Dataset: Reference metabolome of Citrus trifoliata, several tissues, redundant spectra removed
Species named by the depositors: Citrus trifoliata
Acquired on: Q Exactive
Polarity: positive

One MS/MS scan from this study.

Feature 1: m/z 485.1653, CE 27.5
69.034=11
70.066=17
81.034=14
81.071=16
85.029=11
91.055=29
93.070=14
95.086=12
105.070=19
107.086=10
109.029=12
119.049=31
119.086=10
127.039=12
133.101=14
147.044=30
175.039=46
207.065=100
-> Small ions: 133.101 C10H13+, 127.039 C6H7O3+, 119.086 C9H11+, 109.029 C6H5O2+, 107.086 C8H11+, 105.070 C8H9+, 95.086 C7H11+, 93.070 C7H9+, 91.055 C7H7+, 81.034 C5H5O+. No formula scored well. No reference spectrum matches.
